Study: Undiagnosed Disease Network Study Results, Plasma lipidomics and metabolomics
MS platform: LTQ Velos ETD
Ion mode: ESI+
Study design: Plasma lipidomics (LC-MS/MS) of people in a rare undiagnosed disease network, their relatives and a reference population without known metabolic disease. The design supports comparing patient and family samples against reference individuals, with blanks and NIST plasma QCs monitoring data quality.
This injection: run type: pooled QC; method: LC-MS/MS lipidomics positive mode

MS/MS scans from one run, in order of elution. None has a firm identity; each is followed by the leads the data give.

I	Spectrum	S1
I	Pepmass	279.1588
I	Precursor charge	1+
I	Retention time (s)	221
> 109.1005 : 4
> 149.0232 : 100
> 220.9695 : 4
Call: C16H23O4+; most likely C16H22O4 as [M+H]+. No structure assigned. Likely class: Benzene and substituted derivatives. (p = 0.91).
Structure candidates for C16H22O4 [M+H]+, most likely first: Dibutyl phthalate, CCCCOC(=O)c1ccccc1C(=O)OCCCC, p=30%; Diisobutyl phthalate, CC(C)COC(=O)c1ccccc1C(=O)OCC(C)C, p=8%; MEHP, CCCCC(CC)COC(=O)c1ccccc1C(=O)O, p=5%; Octyl hydrogen phthalate, CCCCCCCCOC(=O)c1ccccc1C(=O)O, p=5%; other, p=52%

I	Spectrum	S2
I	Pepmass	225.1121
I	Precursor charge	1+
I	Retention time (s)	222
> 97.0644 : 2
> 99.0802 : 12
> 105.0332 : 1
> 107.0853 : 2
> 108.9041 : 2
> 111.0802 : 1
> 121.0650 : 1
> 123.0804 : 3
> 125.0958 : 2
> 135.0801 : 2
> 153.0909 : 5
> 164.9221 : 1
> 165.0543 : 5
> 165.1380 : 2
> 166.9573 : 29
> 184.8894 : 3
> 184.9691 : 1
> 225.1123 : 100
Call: Ion formula C12H17O4+; adduct and structure open. This scan alone may not settle the call.

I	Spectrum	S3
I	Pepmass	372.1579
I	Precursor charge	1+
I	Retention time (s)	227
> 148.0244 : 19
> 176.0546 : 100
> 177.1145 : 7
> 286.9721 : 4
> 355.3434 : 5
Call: Best ion formula, uncertain: C19H23ClN5O+. This scan alone may not settle the call. Some main peaks are unassigned, so the spectrum may be mixed.

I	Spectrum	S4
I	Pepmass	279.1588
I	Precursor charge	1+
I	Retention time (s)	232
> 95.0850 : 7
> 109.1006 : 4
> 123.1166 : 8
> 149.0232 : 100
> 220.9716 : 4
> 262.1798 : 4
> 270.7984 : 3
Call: [M+H]+ of C16H22O4; a weak lead is Dibutyl phthalate, CCCCOC(=O)c1ccccc1C(=O)OCCCC or something close to it. Likely class: Benzene and substituted derivatives. (p = 0.51).
Structure candidates for C16H22O4 [M+H]+, most likely first: Dibutyl phthalate, CCCCOC(=O)c1ccccc1C(=O)OCCCC, p=51%; Diisobutyl phthalate, CC(C)COC(=O)c1ccccc1C(=O)OCC(C)C, p=7%; MEHP, CCCCC(CC)COC(=O)c1ccccc1C(=O)O, p=5%; other, p=37%

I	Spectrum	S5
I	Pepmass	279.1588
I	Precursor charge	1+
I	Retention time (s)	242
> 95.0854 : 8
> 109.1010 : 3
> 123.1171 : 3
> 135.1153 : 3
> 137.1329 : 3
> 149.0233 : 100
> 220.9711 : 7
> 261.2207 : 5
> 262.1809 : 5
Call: C16H23O4+; most likely C16H22O4 as [M+H]+. No structure assigned. Likely class: Benzene and substituted derivatives. (p = 0.95).
Structure candidates for C16H22O4 [M+H]+, most likely first: Dibutyl phthalate, CCCCOC(=O)c1ccccc1C(=O)OCCCC, p=30%; Diisobutyl phthalate, CC(C)COC(=O)c1ccccc1C(=O)OCC(C)C, p=11%; MEHP, CCCCC(CC)COC(=O)c1ccccc1C(=O)O, p=8%; Octyl hydrogen phthalate, CCCCCCCCOC(=O)c1ccccc1C(=O)O, p=5%; other, p=46%

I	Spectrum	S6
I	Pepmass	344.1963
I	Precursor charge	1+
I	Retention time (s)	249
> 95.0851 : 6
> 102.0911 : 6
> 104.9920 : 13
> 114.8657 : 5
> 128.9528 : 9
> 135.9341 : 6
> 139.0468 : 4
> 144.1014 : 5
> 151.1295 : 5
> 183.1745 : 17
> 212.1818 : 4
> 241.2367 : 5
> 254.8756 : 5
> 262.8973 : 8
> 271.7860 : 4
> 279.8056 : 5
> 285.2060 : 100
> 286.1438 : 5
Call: Fragments with one fitting formula: 102.0911 C5H12NO+, 95.0851 C7H11+. Formula: undetermined. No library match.

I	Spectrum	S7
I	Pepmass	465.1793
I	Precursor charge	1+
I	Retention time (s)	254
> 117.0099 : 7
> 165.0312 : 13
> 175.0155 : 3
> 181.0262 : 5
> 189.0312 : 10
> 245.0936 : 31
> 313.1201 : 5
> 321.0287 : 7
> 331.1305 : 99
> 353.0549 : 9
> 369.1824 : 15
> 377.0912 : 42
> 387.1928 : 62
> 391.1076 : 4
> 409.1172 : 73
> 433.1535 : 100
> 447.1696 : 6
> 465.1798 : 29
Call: Neutral losses: CH4O to 433.1535, C4H8 to 409.1172. Ranked ion formulas (unconfirmed): C20H35O8P2+ (100% of fragment height). If right, neutral C20H34O8P2, [M+H]+. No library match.

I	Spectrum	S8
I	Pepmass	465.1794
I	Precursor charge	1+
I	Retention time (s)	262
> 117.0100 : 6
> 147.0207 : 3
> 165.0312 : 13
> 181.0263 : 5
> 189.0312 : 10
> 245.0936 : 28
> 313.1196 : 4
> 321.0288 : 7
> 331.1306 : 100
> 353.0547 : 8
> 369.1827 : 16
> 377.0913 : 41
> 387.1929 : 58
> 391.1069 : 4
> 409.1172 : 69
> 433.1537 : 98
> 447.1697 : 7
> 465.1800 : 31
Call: Neutral losses: CH4O to 433.1537, C4H8 to 409.1172. Ranked ion formulas (unconfirmed): C20H35O8P2+ (98% of fragment height). If right, neutral C20H34O8P2, [M+H]+. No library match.

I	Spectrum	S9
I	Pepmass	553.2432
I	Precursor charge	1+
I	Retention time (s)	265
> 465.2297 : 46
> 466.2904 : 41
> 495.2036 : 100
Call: Ranked ion formulas (unconfirmed): C26H42NaO9S+ (81% of fragment height). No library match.

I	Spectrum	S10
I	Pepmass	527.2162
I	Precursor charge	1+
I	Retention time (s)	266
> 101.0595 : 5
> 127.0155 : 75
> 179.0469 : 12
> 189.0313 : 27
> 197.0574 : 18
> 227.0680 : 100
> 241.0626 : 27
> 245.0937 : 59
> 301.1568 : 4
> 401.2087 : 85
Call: C22H41O10P2+; most likely C22H40O10P2 as [M+H]+. No structure assigned. (p = 0.81).
Structure candidates for C22H40O10P2 [M+H]+, most likely first: COP(=O)(OC)OCC(CO)(CO)COP(=O)(OC)Oc1ccc(C(C)(C)C)cc1C(C)(C)C (in silico), p=14%; other, p=86%

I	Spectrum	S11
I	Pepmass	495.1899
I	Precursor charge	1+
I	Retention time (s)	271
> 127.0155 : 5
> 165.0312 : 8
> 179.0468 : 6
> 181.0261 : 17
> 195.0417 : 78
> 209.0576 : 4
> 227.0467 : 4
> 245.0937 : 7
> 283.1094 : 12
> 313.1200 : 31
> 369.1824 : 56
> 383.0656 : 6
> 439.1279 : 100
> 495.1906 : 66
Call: Neutral losses: C4H8 to 439.1279. Ranked ion formulas (unconfirmed): C21H37O9P2+ (100% of fragment height). If right, neutral C21H36O9P2, [M+H]+. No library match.

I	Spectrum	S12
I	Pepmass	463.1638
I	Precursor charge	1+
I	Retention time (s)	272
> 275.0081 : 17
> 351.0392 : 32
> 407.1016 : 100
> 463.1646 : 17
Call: Neutral losses: C4H8 to 407.1016. Ranked ion formulas (unconfirmed): C20H33O8P2+ (100% of fragment height). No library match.

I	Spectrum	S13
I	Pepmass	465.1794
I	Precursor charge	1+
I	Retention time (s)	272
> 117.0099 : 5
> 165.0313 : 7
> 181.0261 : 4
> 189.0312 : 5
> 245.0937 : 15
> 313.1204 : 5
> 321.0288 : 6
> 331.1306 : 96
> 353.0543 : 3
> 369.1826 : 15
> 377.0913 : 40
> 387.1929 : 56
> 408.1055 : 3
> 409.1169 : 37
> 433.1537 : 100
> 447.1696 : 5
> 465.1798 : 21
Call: Neutral losses: CH4O to 433.1537, C4H8 to 409.1169. Ranked ion formulas (unconfirmed): C20H35O8P2+ (98% of fragment height). If right, neutral C20H34O8P2, [M+H]+. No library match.

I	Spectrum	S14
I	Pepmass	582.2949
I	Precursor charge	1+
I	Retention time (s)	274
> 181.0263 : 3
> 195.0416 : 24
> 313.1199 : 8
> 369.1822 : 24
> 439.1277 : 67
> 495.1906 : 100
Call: Ranked ion formulas (unconfirmed): C26H50NO9P2+ (98% of fragment height). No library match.

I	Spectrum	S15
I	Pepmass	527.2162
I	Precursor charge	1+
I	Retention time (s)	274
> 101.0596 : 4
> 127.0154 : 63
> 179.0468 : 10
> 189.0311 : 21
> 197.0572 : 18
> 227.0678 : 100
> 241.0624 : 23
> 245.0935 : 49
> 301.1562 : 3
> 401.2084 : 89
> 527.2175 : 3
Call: C22H41O10P2+; most likely C22H40O10P2 as [M+H]+. No structure assigned. (p = 0.81).
Structure candidates for C22H40O10P2 [M+H]+, most likely first: COP(=O)(OC)OCC(CO)(CO)COP(=O)(OC)Oc1ccc(C(C)(C)C)cc1C(C)(C)C (in silico), p=14%; other, p=86%

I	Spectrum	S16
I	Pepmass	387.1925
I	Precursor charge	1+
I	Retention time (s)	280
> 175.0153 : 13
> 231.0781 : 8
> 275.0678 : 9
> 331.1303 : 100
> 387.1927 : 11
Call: Neutral losses: C4H8 to 331.1303. Best ion formula, uncertain: C22H23N6O+. May be an in-source fragment. (p = 0.74)

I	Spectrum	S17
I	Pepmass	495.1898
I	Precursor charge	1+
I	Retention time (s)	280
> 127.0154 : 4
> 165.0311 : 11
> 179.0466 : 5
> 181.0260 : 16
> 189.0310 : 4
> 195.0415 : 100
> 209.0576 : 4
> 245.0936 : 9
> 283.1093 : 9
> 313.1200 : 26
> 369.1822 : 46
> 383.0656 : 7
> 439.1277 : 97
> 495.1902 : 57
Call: Neutral losses: C4H8 to 439.1277. Ranked ion formulas (unconfirmed): C21H37O9P2+ (98% of fragment height). If right, neutral C21H36O9P2, [M+H]+. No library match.

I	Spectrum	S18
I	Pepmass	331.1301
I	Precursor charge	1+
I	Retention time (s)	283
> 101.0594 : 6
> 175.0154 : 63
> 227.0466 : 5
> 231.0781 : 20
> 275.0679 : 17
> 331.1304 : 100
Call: Neutral losses: C4H8 to 275.0679. Best ion formula, uncertain: C15H24O6P+. (p = 0.50).
Structure candidates for C15H23O6P [M+H]+, most likely first: CCCCOP(=O)(OCC1(CO)COC1)Oc1ccccc1 (in silico), p=15%; other, p=85%

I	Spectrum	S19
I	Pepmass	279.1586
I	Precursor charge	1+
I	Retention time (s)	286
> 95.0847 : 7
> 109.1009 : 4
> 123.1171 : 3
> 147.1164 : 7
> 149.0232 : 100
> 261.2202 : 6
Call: [M+H]+ of C16H22O4; a weak lead is Dibutyl phthalate, CCCCOC(=O)c1ccccc1C(=O)OCCCC or something close to it. Likely class: Benzene and substituted derivatives. (p = 0.51).
Structure candidates for C16H22O4 [M+H]+, most likely first: Dibutyl phthalate, CCCCOC(=O)c1ccccc1C(=O)OCCCC, p=51%; Diisobutyl phthalate, CC(C)COC(=O)c1ccccc1C(=O)OCC(C)C, p=7%; MEHP, CCCCC(CC)COC(=O)c1ccccc1C(=O)O, p=5%; other, p=37%

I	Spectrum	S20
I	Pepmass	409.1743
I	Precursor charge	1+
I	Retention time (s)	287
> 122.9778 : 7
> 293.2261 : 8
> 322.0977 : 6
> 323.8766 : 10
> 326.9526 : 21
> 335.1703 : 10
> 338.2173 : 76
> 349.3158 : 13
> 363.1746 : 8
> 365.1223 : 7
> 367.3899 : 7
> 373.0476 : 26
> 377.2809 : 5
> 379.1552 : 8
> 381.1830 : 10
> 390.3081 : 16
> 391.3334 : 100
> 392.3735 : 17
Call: Best ion formula, uncertain: C23H25N2O5+. This scan alone may not settle the call. Some main peaks are unassigned, so the spectrum may be mixed.

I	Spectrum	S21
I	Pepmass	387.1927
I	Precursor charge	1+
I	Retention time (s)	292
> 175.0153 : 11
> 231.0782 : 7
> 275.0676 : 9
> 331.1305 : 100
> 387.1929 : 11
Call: Neutral losses: C4H8 to 331.1305. Ranked ion formulas (unconfirmed): C19H32O6P+ (100% of fragment height). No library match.

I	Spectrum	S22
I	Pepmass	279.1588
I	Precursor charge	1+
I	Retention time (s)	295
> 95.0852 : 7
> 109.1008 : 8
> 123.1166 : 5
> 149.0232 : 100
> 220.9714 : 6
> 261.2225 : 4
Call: [M+H]+ of C16H22O4; a weak lead is Dibutyl phthalate, CCCCOC(=O)c1ccccc1C(=O)OCCCC or something close to it. Likely class: Benzene and substituted derivatives. (p = 0.51).
Structure candidates for C16H22O4 [M+H]+, most likely first: Dibutyl phthalate, CCCCOC(=O)c1ccccc1C(=O)OCCCC, p=51%; Diisobutyl phthalate, CC(C)COC(=O)c1ccccc1C(=O)OCC(C)C, p=7%; MEHP, CCCCC(CC)COC(=O)c1ccccc1C(=O)O, p=5%; other, p=37%

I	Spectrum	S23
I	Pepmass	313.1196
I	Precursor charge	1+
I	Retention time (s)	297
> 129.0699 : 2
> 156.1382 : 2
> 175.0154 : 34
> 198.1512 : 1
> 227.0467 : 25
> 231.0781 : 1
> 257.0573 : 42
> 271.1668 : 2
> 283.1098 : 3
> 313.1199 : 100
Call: Neutral losses: C4H8 to 257.0573. Ranked ion formulas (unconfirmed): C15H22O5P+ (68% of fragment height). If right, neutral C15H21O5P, [M+H]+. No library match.

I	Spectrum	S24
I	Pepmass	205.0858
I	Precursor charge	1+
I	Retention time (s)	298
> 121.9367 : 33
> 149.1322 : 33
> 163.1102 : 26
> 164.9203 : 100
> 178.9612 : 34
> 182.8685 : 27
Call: Likely inorganic or metal-containing ion. This scan alone may not settle the call. (p = 0.78)

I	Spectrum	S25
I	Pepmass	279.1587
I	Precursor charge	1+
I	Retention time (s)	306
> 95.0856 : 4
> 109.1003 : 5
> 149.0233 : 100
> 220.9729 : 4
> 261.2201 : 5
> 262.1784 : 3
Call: [M+H]+ of C16H22O4; a weak lead is Dibutyl phthalate, CCCCOC(=O)c1ccccc1C(=O)OCCCC or something close to it. Likely class: Benzene and substituted derivatives. (p = 0.51).
Structure candidates for C16H22O4 [M+H]+, most likely first: Dibutyl phthalate, CCCCOC(=O)c1ccccc1C(=O)OCCCC, p=51%; Diisobutyl phthalate, CC(C)COC(=O)c1ccccc1C(=O)OCC(C)C, p=7%; MEHP, CCCCC(CC)COC(=O)c1ccccc1C(=O)O, p=5%; other, p=37%
